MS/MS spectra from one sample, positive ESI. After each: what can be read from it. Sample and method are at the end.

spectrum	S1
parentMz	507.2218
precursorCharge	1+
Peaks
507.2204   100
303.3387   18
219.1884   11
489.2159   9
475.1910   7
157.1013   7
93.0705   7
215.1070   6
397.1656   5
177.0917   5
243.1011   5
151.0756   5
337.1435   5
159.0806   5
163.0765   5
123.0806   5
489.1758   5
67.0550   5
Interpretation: Low-mass fragments fit 159.0806 C11H11O+, 157.1013 C12H13+, 123.0806 C8H11O+, 93.0705 C7H9+. No formula scored well. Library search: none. tR 599 s.

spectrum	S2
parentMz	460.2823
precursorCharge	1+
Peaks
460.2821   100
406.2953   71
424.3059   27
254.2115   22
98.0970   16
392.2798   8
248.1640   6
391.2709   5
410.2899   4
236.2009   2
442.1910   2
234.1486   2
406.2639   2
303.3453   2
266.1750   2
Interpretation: Neutral losses: HCl to 424.3059. Low-mass fragments fit 98.0970 C6H12N+. No formula scored well. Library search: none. tR 526 s.

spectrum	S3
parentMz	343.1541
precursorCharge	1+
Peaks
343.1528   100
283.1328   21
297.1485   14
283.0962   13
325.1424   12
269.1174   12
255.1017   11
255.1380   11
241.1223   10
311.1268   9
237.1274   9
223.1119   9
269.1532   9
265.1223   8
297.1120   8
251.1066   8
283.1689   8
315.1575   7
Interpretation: Neutral losses: CH2O2 to 297.1485, C2H6O to 297.1120, C2H4O2 to 283.1328, C2H2O3 to 269.1532. No formula scored well. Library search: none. tR 520 s.

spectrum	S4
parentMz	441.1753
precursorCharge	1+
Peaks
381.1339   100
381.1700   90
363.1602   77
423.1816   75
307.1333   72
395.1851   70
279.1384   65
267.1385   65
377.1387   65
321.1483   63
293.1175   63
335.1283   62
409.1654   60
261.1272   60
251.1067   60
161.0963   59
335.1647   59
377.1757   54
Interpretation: Best ion formula, uncertain: C21H29O10+. Another ion of the same compound would help confirm this. tR 514 s.

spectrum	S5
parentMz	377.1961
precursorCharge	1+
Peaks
377.1950   100 <C21H29O6+ precursor>
317.1355   15
345.1305   12
285.1488   11 <C18H21O3+ loss of C3H8O3>
299.1274   10
257.1184   10 <C16H17O3+ loss of C5H12O3>
285.1115   9
271.1340   9 <C17H19O3+ loss of C4H10O3>
215.1071   9 <C14H15O2+ loss of C7H14O4>
303.1195   9
331.1538   9
243.1019   8 <C15H15O3+ loss of C6H14O3>
211.1123   8 <C15H15O+ loss of C6H14O5>
317.1748   8 <C19H25O4+ loss of C2H4O2>
359.1448   8
253.1221   8
229.1228   8 <C15H17O2+ loss of C6H12O4>
197.0963   7 <C14H13O+ loss of C7H16O5>
Interpretation: Likely formula C21H28O6 ([M+H]+, ion C21H29O6+). Estimated probability 0.82. tR 604 s.

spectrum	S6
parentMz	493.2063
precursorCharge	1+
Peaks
493.2056   100 <C25H33O10+ precursor>
303.3423   13
475.1943   10
461.1818   10 <C24H29O9+ loss of CH4O>
461.1436   10
475.1562   8
187.0755   8 <C12H11O2+>
191.0704   8 <C11H11O3+>
211.1117   8 <C15H15O+>
199.0755   8 <C13H11O2+>
271.1330   7 <C17H19O3+>
227.1077   7 <C15H15O2+>
281.1186   7 <C18H17O3+>
119.0857   7 <C9H11+>
365.1757   7 <C23H25O4+ loss of C2H8O6>
433.1523   7
83.0499   6 <C5H7O+>
355.1540   6 <C21H23O5+ loss of C4H10O5>
Interpretation: Best ion formula, uncertain: C25H33O10+. A better scan would help confirm this. Estimated probability 0.75. tR 509 s.

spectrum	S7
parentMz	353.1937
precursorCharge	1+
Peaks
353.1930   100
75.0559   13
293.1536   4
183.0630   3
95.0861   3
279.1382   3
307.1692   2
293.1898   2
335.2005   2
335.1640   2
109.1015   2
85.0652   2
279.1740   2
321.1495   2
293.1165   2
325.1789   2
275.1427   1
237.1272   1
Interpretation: Low-mass fragments fit 109.1015 C8H13+, 95.0861 C7H11+, 85.0652 C5H9O+, 75.0559 C2H7N2O+. No formula scored well. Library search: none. tR 705 s.

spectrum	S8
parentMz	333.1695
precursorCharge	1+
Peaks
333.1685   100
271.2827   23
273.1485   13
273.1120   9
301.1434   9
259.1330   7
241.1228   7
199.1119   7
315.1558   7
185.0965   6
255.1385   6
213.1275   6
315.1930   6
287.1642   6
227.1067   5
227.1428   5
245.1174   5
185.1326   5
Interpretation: Neutral losses: CH4O to 301.1434, CH2O2 to 287.1642, C2H4O2 to 273.1485. No formula scored well. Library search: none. tR 649 s.

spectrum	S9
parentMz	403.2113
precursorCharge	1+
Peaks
373.1642   100
345.1699   79 <C20H25O5+ loss of C3H6O>
313.1416   71
303.3416   68
327.1597   62 <C20H23O4+ loss of C3H8O2>
225.1277   61 <C16H17O+ loss of C7H14O5>
331.1538   56
267.1384   53 <C18H19O2+ loss of C5H12O4>
285.1487   52 <C18H21O3+ loss of C5H10O3>
387.1800   51
345.1321   51
173.0965   49 <C12H13O+>
211.1122   48 <C15H15O+ loss of C8H16O5>
197.1329   46 <C15H17+>
133.1013   45 <C10H13+>
373.1289   44
239.1072   44 <C16H15O2+ loss of C7H16O4>
271.1336   43 <C17H19O3+ loss of C6H12O3>
Interpretation: Likely formula C23H30O6 ([M+H]+, ion C23H31O6+). Estimated probability 0.85. tR 641 s.
Possible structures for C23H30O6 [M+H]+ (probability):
0.29 Cortisone acetate, CC(=O)OCC(=O)C1(O)CCC2C3CCC4=CC(=O)CCC4(C)C3C(=O)CC21C
0.71 other

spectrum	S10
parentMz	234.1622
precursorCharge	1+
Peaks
234.1620   100 <C12H25ClNO+ precursor>
163.1482   24
198.1853   20 <C12H24NO+ loss of HCl>
83.0862   17 <C6H11+ loss of C6H14ClNO>
97.1017   13 <C7H13+ loss of C5H12ClNO>
181.1588   12
192.1383   8
174.1359   7
111.0810   7 <C7H11O+ loss of C5H14ClN>
107.0859   6 <C8H11+ loss of C4H14ClNO>
81.0706   6 <C6H9+ loss of C6H16ClNO>
69.0706   6 <C5H9+ loss of C7H16ClNO>
100.0762   6 <C5H10NO+ loss of C7H15Cl>
95.0861   6 <C7H11+ loss of C5H14ClNO>
97.0653   5 <C6H9O+ loss of C6H16ClN>
121.1015   5 <C9H13+ loss of C3H12ClNO>
160.1200   5
114.0916   4 <C6H12NO+ loss of C6H13Cl>
Interpretation: Best ion formula, uncertain: C12H25ClNO+. Estimated probability 0.79. tR 679 s.

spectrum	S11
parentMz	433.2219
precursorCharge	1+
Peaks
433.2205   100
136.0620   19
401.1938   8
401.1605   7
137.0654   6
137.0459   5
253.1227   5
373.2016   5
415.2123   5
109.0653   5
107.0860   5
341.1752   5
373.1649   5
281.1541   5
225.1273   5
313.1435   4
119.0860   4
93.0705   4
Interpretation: Neutral losses: H2O to 415.2123, C2H4O2 to 373.2016. Low-mass fragments fit 137.0459 C5H5N4O+, 136.0620 C5H6N5+, 119.0860 C9H11+, 109.0653 C7H9O+, 107.0860 C8H11+, 93.0705 C7H9+. Commonly read as 136.0620 (protonated adenine), though other structures fit. No formula scored well. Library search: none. tR 654 s.

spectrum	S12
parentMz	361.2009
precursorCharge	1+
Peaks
361.2000   100 <C21H29O5+ precursor>
329.1738   12
301.1427   12
329.1370   11
301.1801   9 <C19H25O3+ loss of C2H4O2>
241.1224   9 <C16H17O2+ loss of C5H12O3>
287.1643   9 <C18H23O3+ loss of C3H6O2>
283.1697   8 <C19H23O2+ loss of C2H6O3>
255.1380   8 <C17H19O2+ loss of C4H10O3>
269.1170   7
227.1071   6 <C15H15O2+ loss of C6H14O3>
283.1339   6 <C18H19O3+ loss of C3H10O2>
287.1276   6
213.0915   6 <C14H13O2+ loss of C7H16O3>
343.1908   6 <C21H27O4+ loss of H2O>
185.0965   6 <C13H13O+ loss of C8H16O4>
301.1057   5
107.0859   5 <C8H11+>
Interpretation: Ion formula C21H29O5+; adduct and structure open. Estimated probability 0.99. tR 658 s.

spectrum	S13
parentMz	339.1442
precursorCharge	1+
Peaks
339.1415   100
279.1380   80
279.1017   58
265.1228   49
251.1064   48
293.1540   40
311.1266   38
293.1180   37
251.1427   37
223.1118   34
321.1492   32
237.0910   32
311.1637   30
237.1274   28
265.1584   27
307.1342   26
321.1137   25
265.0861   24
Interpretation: Ion formula C17H23O7+; adduct and structure open. Another ion of the same compound would help confirm this. tR 514 s.

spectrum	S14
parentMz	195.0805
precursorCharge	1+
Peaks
195.0807   100 <C14H11O+ precursor>
167.0857   9 <C13H11+ loss of CO>
135.0806   4
165.0701   3 <C13H9+ loss of CH2O>
180.0937   3
152.0621   1 <C12H8+•>
163.0756   1
149.0963   1
107.0860   1
153.0911   1
121.0651   1
121.1015   1
135.0442   1
135.1169   1
166.0781   1
153.0547   1
93.0705   1
177.0912   1
Interpretation: Likely formula C14H10O ([M+H]+, ion C14H11O+). Estimated probability 0.81. tR 590 s.
Possible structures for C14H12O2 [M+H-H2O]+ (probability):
0.17 benzoin, O=C(c1ccccc1)C(O)c1ccccc1
0.10 Felbinac, O=C(O)Cc1ccc(-c2ccccc2)cc1
0.04 Diphenylacetic acid, O=C(O)C(c1ccccc1)c1ccccc1
0.69 other

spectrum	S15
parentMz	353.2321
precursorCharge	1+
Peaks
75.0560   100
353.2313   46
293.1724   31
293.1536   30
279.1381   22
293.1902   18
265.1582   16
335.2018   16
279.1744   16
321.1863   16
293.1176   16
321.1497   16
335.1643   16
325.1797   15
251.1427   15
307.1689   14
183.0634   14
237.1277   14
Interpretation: Low-mass fragments fit 75.0560 C2H7N2O+. No formula scored well. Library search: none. tR 708 s.

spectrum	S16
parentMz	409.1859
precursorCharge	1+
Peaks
409.1845   100 <C21H29O8+ precursor>
349.1837   19
391.1912   17
335.1643   17
349.1442   14
215.1070   13 <C14H15O2+ loss of C7H14O6>
303.1389   13
293.1539   12 <C20H21O2+ loss of CH8O6>
335.1275   11
377.1758   11
229.1227   11 <C15H17O2+ loss of C6H12O6>
199.1117   11 <C14H15O+>
381.1692   10
299.1277   10 <C18H19O4+ loss of C3H10O4>
201.0913   10 <C13H13O2+>
321.1488   10
213.0913   10 <C14H13O2+ loss of C7H16O6>
271.1332   10 <C17H19O3+ loss of C4H10O5>
Interpretation: Ion formula C21H29O8+; adduct and structure open. Another ion of the same compound would help confirm this. Estimated probability 0.96. tR 597 s.

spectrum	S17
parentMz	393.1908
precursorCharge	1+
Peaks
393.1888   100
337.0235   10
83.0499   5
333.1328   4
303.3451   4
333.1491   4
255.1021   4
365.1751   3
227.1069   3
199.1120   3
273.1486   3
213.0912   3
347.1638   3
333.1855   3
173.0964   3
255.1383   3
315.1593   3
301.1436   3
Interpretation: Low-mass fragments fit 83.0499 C5H7O+. No formula scored well. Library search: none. tR 602 s.

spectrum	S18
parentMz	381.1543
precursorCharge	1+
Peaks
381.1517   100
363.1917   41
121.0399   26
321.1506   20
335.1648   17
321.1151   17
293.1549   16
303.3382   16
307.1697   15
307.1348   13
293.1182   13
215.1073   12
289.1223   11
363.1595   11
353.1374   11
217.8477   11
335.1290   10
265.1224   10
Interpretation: No formula scored well. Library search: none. tR 548 s.

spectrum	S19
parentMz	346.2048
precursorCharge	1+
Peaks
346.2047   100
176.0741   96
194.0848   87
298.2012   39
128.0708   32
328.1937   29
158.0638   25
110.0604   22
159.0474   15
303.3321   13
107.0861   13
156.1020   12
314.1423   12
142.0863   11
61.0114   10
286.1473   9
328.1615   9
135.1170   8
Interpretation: Neutral losses: CH4S to 298.2012. Low-mass fragments fit 156.1020 C8H14NO2+, 142.0863 C7H12NO2+, 135.1170 C10H15+, 128.0708 C6H10NO2+, 110.0604 C6H8NO+, 107.0861 C8H11+. No formula scored well. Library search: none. tR 585 s.

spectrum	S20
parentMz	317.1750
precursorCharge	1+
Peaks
317.1744   100 <C19H25O4+ precursor>
302.0422   28
257.1167   23
257.1534   18 <C17H21O2+ loss of C2H4O2>
229.1223   13 <C15H17O2+ loss of C4H8O2>
299.1643   12 <C19H23O3+ loss of H2O>
243.1381   12 <C16H19O2+ loss of C3H6O2>
243.1019   11 <C15H15O3+ loss of C4H10O>
215.1069   10 <C14H15O2+ loss of C5H10O2>
197.0962   10 <C14H13O+ loss of C5H12O3>
271.1333   10 <C17H19O3+ loss of C2H6O>
271.1693   10 <C18H23O2+ loss of CH2O2>
285.1111   10
211.1118   10 <C15H15O+ loss of C4H10O3>
239.1067   9 <C16H15O2+ loss of C3H10O2>
257.0813   9
285.1481   8
299.1269   8
Interpretation: Ion formula C19H25O4+; adduct and structure open. Estimated probability 0.99. tR 602 s.

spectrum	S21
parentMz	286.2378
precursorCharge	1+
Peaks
118.0866   100 <C5H12NO2+ loss of C11H20O>
58.0659   44 <C3H8N+>
226.2531   15
57.0707   12 <C4H9+>
226.1315   11
71.0862   9 <C5H11+>
212.1155   8
226.1670   7
198.1358   6
212.1513   6
268.2636   6
76.0763   6 <C3H10NO+>
254.2116   5 <C15H28NO2+ loss of CH4O>
184.1205   5
104.0711   5 <C4H10NO2+ loss of C12H22O>
268.1779   5
268.1413   5
85.1018   5 <C6H13+>
Interpretation: Likely formula C16H31NO3 ([M+H]+, ion C16H32NO3+). Estimated probability 0.87. tR 690 s.

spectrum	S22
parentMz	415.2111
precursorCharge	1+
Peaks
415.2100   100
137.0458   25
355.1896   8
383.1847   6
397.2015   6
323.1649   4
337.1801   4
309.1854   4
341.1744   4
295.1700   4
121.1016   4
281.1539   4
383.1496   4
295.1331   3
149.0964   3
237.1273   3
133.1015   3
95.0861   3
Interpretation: Neutral losses: H2O to 397.2015. Low-mass fragments fit 149.0964 C10H13O+, 137.0458 C5H5N4O+, 133.1015 C10H13+, 121.1016 C9H13+, 95.0861 C7H11+. No formula scored well. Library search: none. tR 685 s.

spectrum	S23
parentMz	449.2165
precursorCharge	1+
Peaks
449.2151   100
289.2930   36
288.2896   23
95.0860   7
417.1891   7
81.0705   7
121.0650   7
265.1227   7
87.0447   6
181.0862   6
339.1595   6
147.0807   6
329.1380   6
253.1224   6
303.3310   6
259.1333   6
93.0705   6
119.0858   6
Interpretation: Low-mass fragments fit 121.0650 C8H9O+, 119.0858 C9H11+, 95.0860 C7H11+, 93.0705 C7H9+, 87.0447 C4H7O2+, 81.0705 C6H9+. No formula scored well. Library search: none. tR 636 s.

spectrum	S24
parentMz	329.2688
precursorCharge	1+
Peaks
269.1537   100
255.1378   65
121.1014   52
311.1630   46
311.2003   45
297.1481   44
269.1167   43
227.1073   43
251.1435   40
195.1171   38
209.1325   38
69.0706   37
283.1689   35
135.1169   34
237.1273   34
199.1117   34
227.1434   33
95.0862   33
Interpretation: Ion formula C19H37O4+; adduct and structure open. A better scan would help confirm this. tR 705 s.

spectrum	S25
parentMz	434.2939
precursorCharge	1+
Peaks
402.2679   100 <C21H40NO4S+ loss of CH4O>
134.0271   25 <C4H8NO2S+>
299.2589   16 <C18H35O3+ loss of C4H9NO2S>
217.1951   15 <C16H25+>
235.2052   14
402.2994   13
136.1124   13 <C9H14N+>
81.0705   10 <C6H9+>
284.2584   9 <C17H34NO2+ loss of C5H10O3S>
398.3045   9
267.2322   8 <C17H31O2+ loss of C5H13NO3S>
303.3425   8
102.0555   8 <C4H8NO2+>
137.0962   8 <C9H13O+>
416.3525   8
139.1119   8 <C9H15O+>
303.3273   8
136.0429   7 <C4H10NO2S+>
Interpretation: Likely formula C22H43NO5S ([M+H]+, ion C22H44NO5S+). Class: Carboxylic acids and derivatives. A better scan would help confirm this. Estimated probability 0.89. tR 676 s.

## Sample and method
Listed for the study as a whole: Synechococcus, environmental samples
Mass spectrometer: Orbitrap QExactive HF
Preparation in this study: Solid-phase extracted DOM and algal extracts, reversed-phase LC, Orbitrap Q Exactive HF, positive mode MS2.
Material: mixture of algal extract and marine DOM
Study: DOM Interlab-LCMS 2021 - lab15
Repository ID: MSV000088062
